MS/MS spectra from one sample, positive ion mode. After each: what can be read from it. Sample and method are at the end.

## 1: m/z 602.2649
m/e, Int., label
86.0577, 0.203, 
86.0959, 0.862, C5H12N+
116.0694, 0.496, 
120.0808, 0.418, C8H10N+
136.0713, 0.128, C3H10N3O3+
167.0811, 0.254, C8H11N2O2+
171.0760, 0.224, C7H11N2O3+
189.0869, 1.000, C7H13N2O4+
217.1331, 0.530, C13H17N2O+
218.1376, 0.209, 
229.1541, 0.278, C11H21N2O3+
245.1250, 0.398, C9H17N4O4+
247.1149, 0.125, C15H19OS+
340.1331, 0.328, C15H22N3O4S+
360.1934, 0.585, 
415.1975, 0.122, C21H27N4O5+
459.2087, 0.210, 
487.1998, 0.197, 
Interpretation: Likely formula C29H39N5O7S ([M+H]+, ion C29H40N5O7S+). This scan alone may not settle the call. (p = 0.93). It comes off at 2.8 min.
Structure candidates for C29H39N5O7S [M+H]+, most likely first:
CSCCC(NC(=O)C1CCC(=O)N1)C(=O)N1CCCC1C(=O)NC(Cc1ccccc1)C(=O)N1CCCC1C(=O)O (in silico) (0.19)
none of these (0.81)

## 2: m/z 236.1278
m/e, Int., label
103.0537, 0.048, C8H7+
120.0810, 0.764, C8H10N+
121.0821, 0.104, 
123.0912, 0.037, 
128.0501, 0.033, 
150.0700, 0.053, 
155.0608, 0.037, 
166.0864, 1.000, C9H12NO2+ (loss of C4H6O)
167.0918, 0.153, 
179.1541, 0.036, 
190.1221, 0.098, C12H16NO+ (loss of CH2O2)
191.1226, 0.043, 
199.0912, 0.050, 
236.1282, 0.064, C13H18NO3+ (precursor)
Interpretation: [M+H]+ of C13H17NO3: Phe-C4:0, CCCC(=O)NC(Cc1ccccc1)C(=O)O, or an isomer much like it. Likely class: Carboxylic acids and derivatives. This scan alone may not settle the call. (p = 0.92). It comes off at 2.8 min.
Structure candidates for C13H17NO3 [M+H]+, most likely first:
Phe-C4:0, CCCC(=O)NC(Cc1ccccc1)C(=O)O (0.20)
2-(2-methylpropanoylamino)-3-phenylpropanoic acid, CC(C)C(=O)NC(Cc1ccccc1)C(=O)O (0.07)
none of these (0.73)

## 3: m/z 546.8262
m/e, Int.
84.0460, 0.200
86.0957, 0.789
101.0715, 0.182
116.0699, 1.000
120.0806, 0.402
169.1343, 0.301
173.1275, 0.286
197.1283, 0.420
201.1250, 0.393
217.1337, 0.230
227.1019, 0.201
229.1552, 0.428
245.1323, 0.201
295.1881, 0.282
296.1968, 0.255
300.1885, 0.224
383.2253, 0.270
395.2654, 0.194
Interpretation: Small ions: 169.1343 C9H17N2O+, 120.0806 C8H10N+, 116.0699 C5H10NO2+, 101.0715 C4H9N2O+, 86.0957 C5H12N+. Often a marker: 120.0806 (phenylalanine immonium), 86.0957 (leucine or isoleucine immonium); isomers are possible. It comes off at 2.8 min.

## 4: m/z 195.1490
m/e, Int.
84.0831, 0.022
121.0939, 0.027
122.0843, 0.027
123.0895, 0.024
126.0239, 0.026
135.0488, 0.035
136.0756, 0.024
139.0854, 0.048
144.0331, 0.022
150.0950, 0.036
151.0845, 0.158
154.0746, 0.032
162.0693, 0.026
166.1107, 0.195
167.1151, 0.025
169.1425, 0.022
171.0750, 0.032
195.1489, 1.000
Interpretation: Best ion formula, uncertain: C11H19N2O+. It comes off at 3.1 min.

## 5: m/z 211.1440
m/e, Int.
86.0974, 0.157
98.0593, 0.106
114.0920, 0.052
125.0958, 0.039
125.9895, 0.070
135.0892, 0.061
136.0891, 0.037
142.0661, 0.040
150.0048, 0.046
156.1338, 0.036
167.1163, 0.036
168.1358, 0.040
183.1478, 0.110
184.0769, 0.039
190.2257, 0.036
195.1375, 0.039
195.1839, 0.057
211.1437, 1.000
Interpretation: Composition C11H19N2O2+; not identified further. It comes off at 3.1 min.

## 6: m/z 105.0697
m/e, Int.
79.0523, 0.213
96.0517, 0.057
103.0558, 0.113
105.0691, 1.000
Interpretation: Composition C8H9+; not identified further. This scan alone may not settle the call. It comes off at 3.1 min.

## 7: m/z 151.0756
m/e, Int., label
79.0531, 0.073, C6H7+ (loss of C3H4O2)
95.0738, 0.057, 
105.0696, 0.060, C8H9+ (loss of CH2O2)
106.0751, 0.049, 
107.0857, 1.000, C8H11+ (loss of CO2)
108.0883, 0.157, 
119.0571, 0.084, 
121.0747, 0.060, 
123.1157, 0.062, 
133.0594, 0.076, 
151.0749, 0.602, C9H11O2+ (precursor)
Interpretation: Likely formula C9H10O2 ([M+H]+, ion C9H11O2+). This scan alone may not settle the call. (p = 0.92). It comes off at 3.1 min.
Structure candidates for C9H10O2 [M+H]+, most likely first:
3,5-dimethylbenzoic acid, Cc1cc(C)cc(C(=O)O)c1 (0.30)
3,4-Dimethylbenzoic acid, Cc1ccc(C(=O)O)cc1C (0.16)
2,3-dimethylbenzoic acid, Cc1cccc(C(=O)O)c1C (0.08)
none of these (0.46)

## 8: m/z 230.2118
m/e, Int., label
83.0832, 0.037, 
86.0969, 0.022, C5H12N+
97.0637, 0.030, C6H9O+
133.1095, 0.025, 
135.0792, 0.024, 
145.0867, 0.022, 
168.0820, 0.024, 
171.0898, 0.020, 
174.0309, 0.020, 
181.0961, 0.075, 
184.2070, 0.116, C12H26N+ (loss of CH2O2)
188.0748, 0.021, 
194.1928, 0.043, 
200.2010, 0.287, C12H26NO+ (loss of CH2O)
201.2049, 0.022, 
208.1030, 0.027, 
212.2010, 0.193, C13H26NO+ (loss of H2O)
230.2124, 1.000, C13H28NO2+ (precursor)
Interpretation: Likely formula C13H27NO2 ([M+H]+, ion C13H28NO2+). (p = 0.82). It comes off at 3.1 min.

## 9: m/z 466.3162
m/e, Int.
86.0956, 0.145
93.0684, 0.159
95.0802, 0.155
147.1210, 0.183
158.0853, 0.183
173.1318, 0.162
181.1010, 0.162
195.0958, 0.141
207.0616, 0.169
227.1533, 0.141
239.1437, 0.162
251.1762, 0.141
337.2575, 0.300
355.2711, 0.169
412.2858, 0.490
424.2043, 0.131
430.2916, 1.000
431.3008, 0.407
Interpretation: Composition C26H44NO6+; not identified further. It comes off at 3.1 min.

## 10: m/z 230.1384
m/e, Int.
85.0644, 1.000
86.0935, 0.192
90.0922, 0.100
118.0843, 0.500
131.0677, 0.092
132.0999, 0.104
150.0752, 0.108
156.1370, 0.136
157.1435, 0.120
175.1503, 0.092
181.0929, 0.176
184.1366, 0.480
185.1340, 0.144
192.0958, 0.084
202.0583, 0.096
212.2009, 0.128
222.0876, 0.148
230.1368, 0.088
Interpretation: Likely formula C11H19NO4 ([M+H]+, ion C11H20NO4+). It comes off at 3.1 min.

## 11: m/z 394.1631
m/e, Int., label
91.0550, 0.257, C7H7+
103.0367, 0.262, 
155.0660, 0.141, 
156.0805, 0.387, C11H10N+
167.0747, 0.251, 
168.0818, 0.183, C12H10N+
180.0874, 0.327, C6H14NO5+
241.0947, 0.154, C11H15NO5+•
258.1231, 0.154, C16H18O3+•
288.1374, 0.183, C20H18NO+
292.1349, 0.476, C19H18NO2+
304.1297, 0.442, C17H20O5+•
305.1393, 0.173, C17H21O5+ (loss of C6H3N)
316.1305, 0.228, C18H20O5+•
330.1526, 0.314, 
334.1461, 1.000, C21H20NO3+ (loss of C2H4O2)
348.1539, 0.262, 
394.1636, 0.833, C23H24NO5+ (precursor)
Interpretation: Best ion formula, uncertain: C23H24NO5+. (p = 0.68). It comes off at 3.2 min.

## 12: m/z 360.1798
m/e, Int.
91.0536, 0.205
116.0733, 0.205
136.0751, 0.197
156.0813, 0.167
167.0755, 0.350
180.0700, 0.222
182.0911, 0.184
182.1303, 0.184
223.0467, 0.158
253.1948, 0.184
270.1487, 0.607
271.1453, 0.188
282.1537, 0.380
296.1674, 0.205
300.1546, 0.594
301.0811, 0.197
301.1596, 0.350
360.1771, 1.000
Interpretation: Small ions: 156.0813 C11H10N+. It comes off at 3.2 min.

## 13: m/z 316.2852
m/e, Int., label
83.0855, 0.073, C6H11+
85.0283, 0.685, C4H5O2+
86.0320, 0.089, 
86.0580, 0.094, 
107.0886, 0.055, 
156.0954, 0.056, 
162.0479, 0.070, 
211.1425, 0.075, 
218.0870, 0.055, 
257.1424, 0.055, 
257.1743, 0.146, 
266.2046, 0.060, 
280.2613, 0.092, C18H34NO+ (loss of 2 H2O)
296.2557, 0.160, 
297.2615, 0.060, 
298.2743, 1.000, C18H36NO2+ (loss of H2O)
299.2782, 0.288, 
300.2811, 0.085, 
Interpretation: Likely formula C18H37NO3 ([M+H]+, ion C18H38NO3+). (p = 0.81). It comes off at 3.2 min.

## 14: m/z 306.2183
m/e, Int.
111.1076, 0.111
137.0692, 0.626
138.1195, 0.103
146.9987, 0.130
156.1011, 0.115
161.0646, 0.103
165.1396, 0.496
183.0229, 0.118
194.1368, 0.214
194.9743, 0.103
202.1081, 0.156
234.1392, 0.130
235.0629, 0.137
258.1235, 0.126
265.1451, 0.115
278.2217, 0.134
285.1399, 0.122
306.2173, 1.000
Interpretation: Small ions: 165.1396 C10H17N2+. It comes off at 3.2 min.

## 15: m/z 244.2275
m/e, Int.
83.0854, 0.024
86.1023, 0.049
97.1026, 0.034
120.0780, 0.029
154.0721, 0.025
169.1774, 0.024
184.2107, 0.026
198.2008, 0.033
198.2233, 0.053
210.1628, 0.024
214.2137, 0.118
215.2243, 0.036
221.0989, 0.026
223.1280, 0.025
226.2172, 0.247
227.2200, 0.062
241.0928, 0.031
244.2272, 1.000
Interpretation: Likely formula C14H29NO2 ([M+H]+, ion C14H30NO2+). It comes off at 3.3 min.

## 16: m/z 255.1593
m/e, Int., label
109.1005, 0.086, C8H13+
111.0797, 0.195, C7H11O+
112.0824, 0.045, 
125.0499, 0.042, 
135.0772, 0.137, 
137.0956, 0.104, C9H13O+
139.0758, 0.063, C8H11O2+
149.1315, 0.185, C11H17+
151.1496, 0.096, 
167.1419, 0.066, C11H19O+ (loss of C3H4O3)
191.1421, 0.095, C13H19O+ (loss of CH2O2 + H2O)
192.1502, 0.044, 
193.1631, 0.049, 
195.1365, 1.000, C12H19O2+ (loss of C2H4O2)
196.1418, 0.075, 
199.0949, 0.055, 
210.1854, 0.146, 
255.1593, 0.144, C14H23O4+ (precursor)
Interpretation: Likely formula C14H22O4 ([M+H]+, ion C14H23O4+). (p = 0.79). It comes off at 3.4 min.

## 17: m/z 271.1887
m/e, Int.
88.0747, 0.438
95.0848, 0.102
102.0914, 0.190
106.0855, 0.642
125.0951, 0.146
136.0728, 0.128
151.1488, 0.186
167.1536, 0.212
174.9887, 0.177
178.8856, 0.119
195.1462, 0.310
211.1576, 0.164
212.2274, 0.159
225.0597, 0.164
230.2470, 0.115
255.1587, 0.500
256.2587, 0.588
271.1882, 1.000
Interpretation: Small ions: 106.0855 C4H12NO2+. It comes off at 3.4 min.

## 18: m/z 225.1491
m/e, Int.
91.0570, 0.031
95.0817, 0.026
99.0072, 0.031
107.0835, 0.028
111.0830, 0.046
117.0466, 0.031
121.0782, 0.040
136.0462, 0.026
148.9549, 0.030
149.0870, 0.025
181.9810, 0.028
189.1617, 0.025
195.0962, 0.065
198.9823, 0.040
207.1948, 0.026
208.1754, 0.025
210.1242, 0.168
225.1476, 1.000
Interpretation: Best ion formula, uncertain: C13H21O3+. This scan alone may not settle the call. It comes off at 3.4 min.

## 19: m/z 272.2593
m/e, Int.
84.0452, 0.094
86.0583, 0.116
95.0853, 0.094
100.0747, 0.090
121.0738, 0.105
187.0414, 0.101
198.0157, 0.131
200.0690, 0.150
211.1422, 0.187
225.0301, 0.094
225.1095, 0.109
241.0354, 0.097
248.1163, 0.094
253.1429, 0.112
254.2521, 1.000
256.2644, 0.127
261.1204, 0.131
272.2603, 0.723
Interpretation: Composition C16H34NO2+; not identified further. It comes off at 3.5 min.

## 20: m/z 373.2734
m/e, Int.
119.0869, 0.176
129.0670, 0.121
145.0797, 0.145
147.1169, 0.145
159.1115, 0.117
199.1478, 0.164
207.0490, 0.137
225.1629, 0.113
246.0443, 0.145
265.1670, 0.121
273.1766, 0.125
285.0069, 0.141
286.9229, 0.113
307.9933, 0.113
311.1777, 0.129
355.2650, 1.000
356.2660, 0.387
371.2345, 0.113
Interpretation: Composition C24H37O3+; not identified further. Much of the strong signal is not assigned to this ion. It comes off at 3.5 min.

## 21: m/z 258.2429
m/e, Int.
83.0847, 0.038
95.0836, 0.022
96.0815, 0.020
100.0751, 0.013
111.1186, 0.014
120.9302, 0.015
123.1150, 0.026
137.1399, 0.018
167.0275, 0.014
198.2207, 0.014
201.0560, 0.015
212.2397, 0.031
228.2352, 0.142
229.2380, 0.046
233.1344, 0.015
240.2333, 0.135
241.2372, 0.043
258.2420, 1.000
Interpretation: Composition C15H32NO2+; not identified further. This scan alone may not settle the call. It comes off at 3.5 min.

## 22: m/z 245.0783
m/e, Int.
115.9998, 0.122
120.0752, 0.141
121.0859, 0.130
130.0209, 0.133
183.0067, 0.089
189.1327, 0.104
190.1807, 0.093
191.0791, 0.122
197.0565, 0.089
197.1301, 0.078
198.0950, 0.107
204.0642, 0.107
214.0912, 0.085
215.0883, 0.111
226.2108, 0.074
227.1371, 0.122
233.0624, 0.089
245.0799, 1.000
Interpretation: Best ion formula, uncertain: C12H14NaO4+. This scan alone may not settle the call. It comes off at 3.5 min.

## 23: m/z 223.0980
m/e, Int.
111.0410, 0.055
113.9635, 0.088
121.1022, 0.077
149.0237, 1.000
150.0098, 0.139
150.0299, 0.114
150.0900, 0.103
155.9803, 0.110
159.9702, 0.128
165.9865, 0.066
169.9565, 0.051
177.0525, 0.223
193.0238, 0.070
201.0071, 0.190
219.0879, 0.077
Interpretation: Likely formula C12H14O4 ([M+H]+, ion C12H15O4+). It comes off at 3.5 min.

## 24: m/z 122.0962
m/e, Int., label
79.0390, 0.086, 
97.9896, 0.050, 
105.0322, 0.041, 
105.0493, 0.061, 
105.0699, 1.000, C8H9+ (loss of NH3)
106.0733, 0.210, 
109.0762, 0.094, 
117.0428, 0.055, 
122.0959, 0.326, C8H12N+ (precursor)
Interpretation: Composition C8H12N+; not identified further. This scan alone may not settle the call. (p = 0.93). It comes off at 3.6 min.

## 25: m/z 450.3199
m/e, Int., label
144.0957, 0.048, 
145.1005, 0.050, C11H13+
157.1034, 0.048, 
162.1307, 0.061, 
175.1093, 0.124, 
183.1042, 0.050, 
187.1088, 0.047, 
200.1360, 0.066, 
201.1235, 0.054, 
239.1878, 0.056, 
241.0885, 0.050, 
247.0921, 0.050, 
321.2577, 0.054, C24H33+
339.2664, 0.124, C24H35O+
347.0397, 0.052, 
399.0184, 0.054, 
414.3026, 1.000, C26H40NO3+ (loss of 2 H2O)
415.3047, 0.124, 
Interpretation: Likely formula C26H43NO5 ([M+H]+, ion C26H44NO5+). Likely class: Steroids and steroid derivatives. (p = 0.95). It comes off at 3.6 min.
Structure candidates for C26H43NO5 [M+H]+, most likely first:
glycodeoxycholic acid, CC(CCC(=O)NCC(=O)O)C1CCC2C3CCC4CC(O)CCC4(C)C3CC(O)C12C (0.30)
Glycohyodeoxycholic acid, CC(CCC(=O)NCC(=O)O)C1CCC2C3CC(O)C4CC(O)CCC4(C)C3CCC12C (0.04)
none of these (0.66)

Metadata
Organism listed for the study: Homo sapiens
Acquired on: maXis
Study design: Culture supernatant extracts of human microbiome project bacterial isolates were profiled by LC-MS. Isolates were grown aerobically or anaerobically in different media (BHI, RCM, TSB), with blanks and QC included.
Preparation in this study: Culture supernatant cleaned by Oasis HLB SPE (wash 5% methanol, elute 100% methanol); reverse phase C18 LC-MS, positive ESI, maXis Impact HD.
Strain: Prevotella sp. F0108
Medium: reinforced clostridial medium
Setting: anaerobic
Method: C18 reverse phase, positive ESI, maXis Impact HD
Extract: SPE, 100% methanol elution
Material: culture supernatant
Data set: HMP cultures full set
